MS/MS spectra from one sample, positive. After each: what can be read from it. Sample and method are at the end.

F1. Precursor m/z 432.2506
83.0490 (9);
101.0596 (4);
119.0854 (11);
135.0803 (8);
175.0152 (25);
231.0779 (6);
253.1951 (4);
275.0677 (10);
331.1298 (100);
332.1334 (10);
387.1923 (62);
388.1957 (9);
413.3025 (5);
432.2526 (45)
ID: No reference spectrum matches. Formula candidates: C21H39NO6P+ (score 0.16, explains 87%). Precursor loses C2H7N to 387.1923. Small ions: 135.0803 C9H11O+, 119.0854 C9H11+, 83.0490 C5H7O+. tR 5.7 min.

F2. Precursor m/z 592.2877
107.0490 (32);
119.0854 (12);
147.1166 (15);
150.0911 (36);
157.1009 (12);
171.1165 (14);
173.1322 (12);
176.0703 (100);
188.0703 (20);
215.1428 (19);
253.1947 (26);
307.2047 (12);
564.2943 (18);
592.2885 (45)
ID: C32H43NNaO8+; most likely C32H43NO8 as [M+Na]+. No structure assigned. This ion alone may not settle the call. tR 5.7 min.
Peak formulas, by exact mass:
  107.0490 = C7H7O+
  119.0854 = C9H11+
  147.1166 = C11H15+
  150.0911 = C9H12NO+
  157.1009 = C12H13+
  171.1165 = C13H15+
  173.1322 = C13H17+
  176.0703 = C10H10NO2+
  188.0703 = C11H10NO2+
  215.1428 = C15H19O+
  253.1947 = C19H25+
  307.2047 = C22H27O+
  564.2943 = C31H43NNaO7+ (loss of CO)
  592.2885 = C32H43NNaO8+ (precursor)

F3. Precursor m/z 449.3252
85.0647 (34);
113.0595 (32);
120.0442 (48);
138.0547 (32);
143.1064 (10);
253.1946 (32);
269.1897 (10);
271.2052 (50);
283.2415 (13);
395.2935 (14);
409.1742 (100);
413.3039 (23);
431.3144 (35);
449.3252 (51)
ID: Ion formula probably C27H45O5+. tR 5.7 min.

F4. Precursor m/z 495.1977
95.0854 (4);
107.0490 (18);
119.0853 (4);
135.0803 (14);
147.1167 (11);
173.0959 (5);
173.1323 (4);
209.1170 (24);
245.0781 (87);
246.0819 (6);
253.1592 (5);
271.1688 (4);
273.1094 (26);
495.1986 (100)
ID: Ion formula probably C26H32NaO8+. tR 5.7 min.
Peak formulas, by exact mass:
  95.0854 = C7H11+
  107.0490 = C7H7O+
  119.0853 = C9H11+
  135.0803 = C9H11O+
  147.1167 = C11H15+
  173.0959 = C12H13O+
  173.1323 = C13H17+
  209.1170 = C12H17O3+
  245.0781 = C12H14NaO4+
  253.1592 = C18H21O+
  271.1688 = C18H23O2+
  273.1094 = C14H18NaO4+
  495.1986 = C26H32NaO8+ (precursor)

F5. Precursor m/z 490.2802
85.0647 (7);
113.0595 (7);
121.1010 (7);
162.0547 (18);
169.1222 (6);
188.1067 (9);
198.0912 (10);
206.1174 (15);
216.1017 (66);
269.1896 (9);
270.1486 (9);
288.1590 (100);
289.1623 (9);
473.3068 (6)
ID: Ion formula probably C27H40NO7+. This scan alone may not settle the call. tR 5.7 min.
Peak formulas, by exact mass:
  85.0647 = C5H9O+
  113.0595 = C6H9O2+
  162.0547 = C9H8NO2+
  169.1222 = C10H17O2+
  188.1067 = C12H14NO+
  198.0912 = C13H12NO+
  206.1174 = C12H16NO2+
  216.1017 = C13H14NO2+
  269.1896 = C19H25O+
  270.1486 = C17H20NO2+
  288.1590 = C17H22NO3+

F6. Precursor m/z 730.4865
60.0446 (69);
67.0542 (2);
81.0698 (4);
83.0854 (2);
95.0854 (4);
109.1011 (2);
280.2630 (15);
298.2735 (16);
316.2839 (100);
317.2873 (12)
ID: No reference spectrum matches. Formula candidates: C42H68NO9+ (score 0.22, explains 88%). Small ions: 60.0446 C2H6NO+. tR 5.7 min.

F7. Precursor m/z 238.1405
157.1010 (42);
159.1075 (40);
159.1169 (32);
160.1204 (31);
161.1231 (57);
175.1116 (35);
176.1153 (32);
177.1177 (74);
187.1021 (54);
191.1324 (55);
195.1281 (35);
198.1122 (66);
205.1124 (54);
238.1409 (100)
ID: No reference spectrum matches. No formula scored well. tR 5.7 min.

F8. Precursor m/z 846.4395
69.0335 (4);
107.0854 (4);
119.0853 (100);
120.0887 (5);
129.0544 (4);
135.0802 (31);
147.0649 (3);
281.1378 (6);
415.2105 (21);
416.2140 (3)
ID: [2M+NH4]+ of C24H30O6; a weak lead is Dimethyldibenzylidene sorbitol, Cc1ccc(C2OC3COC(c4ccc(C)c(C)c4)OC3C(C(O)CO)O2)cc1C or something close to it. This ion alone may not settle the call. tR 5.7 min.
Peak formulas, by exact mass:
  119.0853 = C9H11+
  135.0802 = C9H11O+
  281.1378 = C15H21O5+
  415.2105 = C24H31O6+

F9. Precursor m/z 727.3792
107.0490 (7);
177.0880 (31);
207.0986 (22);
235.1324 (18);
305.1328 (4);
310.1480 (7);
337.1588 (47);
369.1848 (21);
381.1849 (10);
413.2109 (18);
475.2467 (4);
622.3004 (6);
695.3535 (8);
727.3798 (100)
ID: Ion formula probably C27H52N12NaO10+. tR 5.8 min.
Ranked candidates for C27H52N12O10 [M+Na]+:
  COCN(COC)c1nc(N(COC)COC)nc(N(COC)CN(COC)c2nc(N(COC)COC)nc(N(COC)COC)n2)n1 46%
  other 54%
Peak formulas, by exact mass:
  107.0490 = C7H7O+
  235.1324 = C14H19O3+
  310.1480 = C11H21N5NaO4+
  622.3004 = C23H41N11NaO8+
  695.3535 = C26H48N12NaO9+ (loss of CH4O)
  727.3798 = C27H52N12NaO10+ (precursor)

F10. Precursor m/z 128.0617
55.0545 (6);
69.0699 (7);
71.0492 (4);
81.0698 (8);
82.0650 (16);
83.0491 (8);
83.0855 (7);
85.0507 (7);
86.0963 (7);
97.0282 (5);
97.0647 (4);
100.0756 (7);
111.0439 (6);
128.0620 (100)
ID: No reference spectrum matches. No formula scored well. tR 5.8 min.

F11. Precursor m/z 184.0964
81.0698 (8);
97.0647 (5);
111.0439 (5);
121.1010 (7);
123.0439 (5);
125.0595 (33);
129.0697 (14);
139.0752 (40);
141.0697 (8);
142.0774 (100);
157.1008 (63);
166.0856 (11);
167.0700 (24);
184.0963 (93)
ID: Ion formula C9H14NO3+; adduct and structure open. This scan alone may not settle the call. tR 5.8 min.

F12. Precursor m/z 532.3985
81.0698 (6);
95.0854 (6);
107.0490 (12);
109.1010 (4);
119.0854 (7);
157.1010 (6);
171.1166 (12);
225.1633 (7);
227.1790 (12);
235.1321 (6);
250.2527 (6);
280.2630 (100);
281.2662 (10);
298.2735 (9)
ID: Ion formula probably C32H54NO5+. tR 5.8 min.
Peak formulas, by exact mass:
  81.0698 = C6H9+
  95.0854 = C7H11+
  107.0490 = C7H7O+
  109.1010 = C8H13+
  119.0854 = C9H11+
  157.1010 = C12H13+
  171.1166 = C13H15+
  225.1633 = C17H21+
  227.1790 = C17H23+
  235.1321 = C14H19O3+
  250.2527 = C17H32N+
  280.2630 = C18H34NO+
  298.2735 = C18H36NO2+

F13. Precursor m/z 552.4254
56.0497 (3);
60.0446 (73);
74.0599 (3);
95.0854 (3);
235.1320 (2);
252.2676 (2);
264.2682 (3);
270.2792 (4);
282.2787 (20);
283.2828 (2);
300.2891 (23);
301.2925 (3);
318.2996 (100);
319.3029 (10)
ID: C32H58NO6+; most likely C32H57NO6 as [M+H]+. No structure assigned. tR 5.8 min.
Peak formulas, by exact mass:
  60.0446 = C2H6NO+
  282.2787 = C18H36NO+
  300.2891 = C18H38NO2+
  318.2996 = C18H40NO3+

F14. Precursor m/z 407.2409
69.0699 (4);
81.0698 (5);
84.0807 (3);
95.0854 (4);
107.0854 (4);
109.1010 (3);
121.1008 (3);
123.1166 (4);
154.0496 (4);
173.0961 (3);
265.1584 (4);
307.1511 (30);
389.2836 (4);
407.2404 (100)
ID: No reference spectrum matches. No formula scored well. Small ions: 154.0496 C7H8NO3+, 123.1166 C9H15+, 109.1010 C8H13+, 107.0854 C8H11+, 95.0854 C7H11+, 84.0807 C5H10N+, 81.0698 C6H9+, 69.0699 C5H9+. tR 5.8 min.

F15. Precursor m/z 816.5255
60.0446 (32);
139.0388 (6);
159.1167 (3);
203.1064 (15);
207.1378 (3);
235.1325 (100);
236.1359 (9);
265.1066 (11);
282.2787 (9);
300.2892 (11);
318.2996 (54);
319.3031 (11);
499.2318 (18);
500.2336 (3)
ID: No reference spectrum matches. No formula scored well. Small ions: 139.0388 C7H7O3+, 60.0446 C2H6NO+. tR 5.8 min.

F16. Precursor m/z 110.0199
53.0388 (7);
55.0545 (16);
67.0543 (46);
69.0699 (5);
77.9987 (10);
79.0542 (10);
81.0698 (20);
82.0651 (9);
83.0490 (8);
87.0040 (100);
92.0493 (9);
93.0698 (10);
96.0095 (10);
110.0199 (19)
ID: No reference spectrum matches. No formula scored well. tR 5.9 min.

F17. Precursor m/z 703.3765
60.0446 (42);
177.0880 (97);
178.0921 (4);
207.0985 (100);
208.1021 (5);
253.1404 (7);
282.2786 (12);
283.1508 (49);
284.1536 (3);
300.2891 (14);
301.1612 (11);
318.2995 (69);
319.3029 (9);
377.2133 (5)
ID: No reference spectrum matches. Formula candidates: C35H56N2NaO11+ (score 0.22, explains 89%). Small ions: 60.0446 C2H6NO+. tR 5.9 min.

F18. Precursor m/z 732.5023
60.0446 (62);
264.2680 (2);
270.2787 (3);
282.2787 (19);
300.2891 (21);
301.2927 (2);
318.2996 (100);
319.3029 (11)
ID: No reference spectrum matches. Formula candidates: C42H70NO9+ (score 0.37, explains 83%). Small ions: 60.0446 C2H6NO+. tR 5.9 min.

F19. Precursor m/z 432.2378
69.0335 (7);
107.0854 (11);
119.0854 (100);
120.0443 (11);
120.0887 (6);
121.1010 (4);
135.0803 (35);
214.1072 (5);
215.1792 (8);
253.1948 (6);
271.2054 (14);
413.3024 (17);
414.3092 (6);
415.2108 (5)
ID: Tentatively Eplerenone, COC(=O)C1C=C2CC(=O)CCC2(C)C23OC2CC2(C)C(CCC24CCC(=O)O4)C13 (C24H30O6, [M+NH4]+). tR 5.9 min.
Ranked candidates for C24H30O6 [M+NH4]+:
  Eplerenone, COC(=O)C1C=C2CC(=O)CCC2(C)C23OC2CC2(C)C(CCC24CCC(=O)O4)C13 52%
  Dimethyldibenzylidene sorbitol, Cc1ccc(C2OC3COC(c4ccc(C)c(C)c4)OC3C(C(O)CO)O2)cc1C 14%
  CCc1ccc(C2OC3COC(c4ccc(CC)cc4)OC3C(C(O)CO)O2)cc1 4%
  Cc1cc(C)cc(C2OC3COC(c4cc(C)cc(C)c4)OC3C(C(O)CO)O2)c1 4%
  other 26%
Peak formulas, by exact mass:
  69.0335 = C4H5O+
  107.0854 = C8H11+
  119.0854 = C9H11+
  135.0803 = C9H11O+
  214.1072 = C10H16NO4+
  215.1792 = C16H23+
  253.1948 = C19H25+
  271.2054 = C19H27O+
  415.2108 = C24H31O6+ (loss of NH3)

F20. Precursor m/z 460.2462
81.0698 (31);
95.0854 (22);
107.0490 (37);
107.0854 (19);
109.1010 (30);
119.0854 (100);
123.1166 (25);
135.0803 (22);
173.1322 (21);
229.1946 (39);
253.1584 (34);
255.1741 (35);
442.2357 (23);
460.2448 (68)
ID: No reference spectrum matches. Formula candidates: C29H34NO4+ (score 0.56, explains 100%). Under C29H34NO4+: fragments: 442.2357 C29H32NO3+, 255.1741 C18H23O+, 253.1584 C18H21O+, 229.1946 C17H25+, 173.1322 C13H17+, 135.0803 C9H11O+, 123.1166 C9H15+, 119.0854 C9H11+, 109.1010 C8H13+, 107.0854 C8H11+, 107.0490 C7H7O+, 95.0854 C7H11+, 81.0698 C6H9+. Precursor loses H2O to 442.2357. tR 5.9 min.

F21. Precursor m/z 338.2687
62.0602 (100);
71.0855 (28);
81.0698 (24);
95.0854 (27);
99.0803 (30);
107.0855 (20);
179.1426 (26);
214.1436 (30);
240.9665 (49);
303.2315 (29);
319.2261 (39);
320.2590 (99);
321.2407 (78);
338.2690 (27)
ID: Probably NAE 18:3;O, C20H35NO3, as [M+H]+. tR 5.9 min.
Peak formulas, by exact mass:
  62.0602 = C2H8NO+
  71.0855 = C5H11+
  81.0698 = C6H9+
  95.0854 = C7H11+
  99.0803 = C6H11O+
  107.0855 = C8H11+
  179.1426 = C12H19O+
  214.1436 = C11H20NO3+
  303.2315 = C20H31O2+ (loss of H2O + NH3)
  320.2590 = C20H34NO2+ (loss of H2O)
  338.2690 = C20H36NO3+ (precursor)

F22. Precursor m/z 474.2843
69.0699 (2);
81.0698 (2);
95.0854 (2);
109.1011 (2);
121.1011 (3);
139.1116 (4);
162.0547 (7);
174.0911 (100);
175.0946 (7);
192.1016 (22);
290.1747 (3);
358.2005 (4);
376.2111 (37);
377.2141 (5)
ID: Ion formula probably C27H40NO6+. This ion alone may not settle the call. tR 5.9 min.
Peak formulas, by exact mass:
  162.0547 = C9H8NO2+
  174.0911 = C11H12NO+
  192.1016 = C11H14NO2+
  358.2005 = C21H28NO4+
  376.2111 = C21H30NO5+ (loss of C6H10O)

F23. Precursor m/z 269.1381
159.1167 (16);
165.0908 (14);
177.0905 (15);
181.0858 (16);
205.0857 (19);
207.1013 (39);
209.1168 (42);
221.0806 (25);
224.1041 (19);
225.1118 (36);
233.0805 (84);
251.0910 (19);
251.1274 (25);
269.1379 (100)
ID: C14H21O5+; most likely C14H20O5 as [M+H]+. No structure assigned. tR 5.9 min.
Ranked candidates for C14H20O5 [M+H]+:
  COc1cc(C(C)=CC(C)(O)C(C)O)oc(=O)c1C 10%
  Chenopodolan A, COC1=C(C)OC2OC(C)=CC(C(C)(O)C(C)O)=C12 5%
  other 85%
Peak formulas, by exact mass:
  159.1167 = C12H15+
  165.0908 = C10H13O2+
  177.0905 = C11H13O2+ (loss of C3H8O3)
  181.0858 = C10H13O3+ (loss of C4H8O2)
  205.0857 = C12H13O3+ (loss of C2H8O2)
  207.1013 = C12H15O3+ (loss of C2H6O2)
  209.1168 = C12H17O3+ (loss of C2H4O2)
  221.0806 = C12H13O4+ (loss of C2H8O)
  224.1041 = C12H16O4+•
  225.1118 = C12H17O4+ (loss of C2H4O)
  251.1274 = C14H19O4+ (loss of H2O)
  269.1379 = C14H21O5+ (precursor)

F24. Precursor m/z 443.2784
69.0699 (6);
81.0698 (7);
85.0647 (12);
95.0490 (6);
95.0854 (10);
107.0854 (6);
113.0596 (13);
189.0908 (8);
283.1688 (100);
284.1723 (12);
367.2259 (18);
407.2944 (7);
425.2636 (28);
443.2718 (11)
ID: C27H39O5+; most likely C27H38O5 as [M+H]+. No structure assigned. tR 6.0 min.
Peak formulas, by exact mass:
  69.0699 = C5H9+
  81.0698 = C6H9+
  85.0647 = C5H9O+
  95.0490 = C6H7O+
  95.0854 = C7H11+
  107.0854 = C8H11+
  113.0596 = C6H9O2+
  189.0908 = C12H13O2+
  283.1688 = C19H23O2+
  367.2259 = C24H31O3+ (loss of C3H8O2)

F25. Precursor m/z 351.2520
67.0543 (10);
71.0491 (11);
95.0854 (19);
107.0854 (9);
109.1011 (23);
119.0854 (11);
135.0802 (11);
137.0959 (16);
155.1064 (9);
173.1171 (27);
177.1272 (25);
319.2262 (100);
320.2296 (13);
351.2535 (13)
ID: C21H35O4+; most likely C21H34O4 as [M+H]+. No structure assigned. tR 6.0 min.
Peak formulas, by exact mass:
  67.0543 = C5H7+
  71.0491 = C4H7O+
  95.0854 = C7H11+
  107.0854 = C8H11+
  109.1011 = C8H13+
  119.0854 = C9H11+
  135.0802 = C9H11O+
  137.0959 = C9H13O+
  155.1064 = C9H15O2+
  173.1171 = C9H17O3+
  177.1272 = C12H17O+
  319.2262 = C20H31O3+ (loss of CH4O)
  351.2535 = C21H35O4+ (precursor)

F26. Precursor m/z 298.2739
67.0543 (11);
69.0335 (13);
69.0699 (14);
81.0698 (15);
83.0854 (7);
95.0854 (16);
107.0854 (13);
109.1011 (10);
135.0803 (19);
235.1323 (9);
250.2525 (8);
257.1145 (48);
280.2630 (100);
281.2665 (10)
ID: Tentatively the lipid SPB 18:2;O2 (C18H35NO2, [M+H]+). tR 6.0 min.
Peak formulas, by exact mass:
  67.0543 = C5H7+
  69.0335 = C4H5O+
  69.0699 = C5H9+
  81.0698 = C6H9+
  83.0854 = C6H11+
  95.0854 = C7H11+
  107.0854 = C8H11+
  109.1011 = C8H13+
  135.0803 = C9H11O+
  250.2525 = C17H32N+ (loss of CH4O2)
  280.2630 = C18H34NO+ (loss of H2O)

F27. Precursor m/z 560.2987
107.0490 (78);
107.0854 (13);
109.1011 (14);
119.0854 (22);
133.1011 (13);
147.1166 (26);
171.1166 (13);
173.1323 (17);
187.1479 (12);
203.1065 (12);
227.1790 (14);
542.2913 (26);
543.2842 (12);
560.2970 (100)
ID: Ion formula probably C34H42NO6+. tR 6.0 min.
Peak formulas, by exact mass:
  107.0490 = C7H7O+
  107.0854 = C8H11+
  109.1011 = C8H13+
  119.0854 = C9H11+
  133.1011 = C10H13+
  147.1166 = C11H15+
  171.1166 = C13H15+
  173.1323 = C13H17+
  187.1479 = C14H19+
  203.1065 = C13H15O2+
  227.1790 = C17H23+
  542.2913 = C34H40NO5+ (loss of H2O)
  560.2970 = C34H42NO6+ (precursor)

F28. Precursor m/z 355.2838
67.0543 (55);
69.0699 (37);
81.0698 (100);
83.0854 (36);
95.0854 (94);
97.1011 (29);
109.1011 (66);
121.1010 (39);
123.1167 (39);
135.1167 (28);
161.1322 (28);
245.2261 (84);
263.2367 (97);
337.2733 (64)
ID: C21H39O4+; most likely C21H38O4 as [M+H]+. No structure assigned. tR 6.0 min.
Peak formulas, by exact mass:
  67.0543 = C5H7+
  69.0699 = C5H9+
  81.0698 = C6H9+
  83.0854 = C6H11+
  95.0854 = C7H11+
  97.1011 = C7H13+
  109.1011 = C8H13+
  123.1167 = C9H15+
  135.1167 = C10H15+
  161.1322 = C12H17+
  245.2261 = C18H29+
  263.2367 = C18H31O+ (loss of C3H8O3)
  337.2733 = C21H37O3+ (loss of H2O)

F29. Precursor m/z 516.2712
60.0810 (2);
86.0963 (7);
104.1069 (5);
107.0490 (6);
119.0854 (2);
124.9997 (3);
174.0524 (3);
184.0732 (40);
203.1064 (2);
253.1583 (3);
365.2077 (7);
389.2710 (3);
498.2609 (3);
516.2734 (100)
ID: Ion formula probably C25H43NO8P+. tR 6.0 min.
Peak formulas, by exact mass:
  60.0810 = C3H10N+
  86.0963 = C5H12N+
  104.1069 = C5H14NO+
  107.0490 = C7H7O+
  119.0854 = C9H11+
  124.9997 = C2H6O4P+
  174.0524 = C3H13NO5P+
  184.0732 = C5H15NO4P+
  203.1064 = C13H15O2+
  253.1583 = C18H21O+
  365.2077 = C17H34O6P+
  498.2609 = C25H41NO7P+ (loss of H2O)
  516.2734 = C25H43NO8P+ (precursor)

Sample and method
Sample origin: Alternaria
MS platform: Q Exactive
Study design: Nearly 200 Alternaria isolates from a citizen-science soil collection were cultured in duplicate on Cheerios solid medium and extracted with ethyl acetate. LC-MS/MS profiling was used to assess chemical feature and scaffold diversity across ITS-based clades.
Time: 3 weeks
Material: fungal culture extract
Method: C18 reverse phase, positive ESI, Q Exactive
Extract: ethyl acetate
Data set: Chemical and Genetic Fungal Diversity
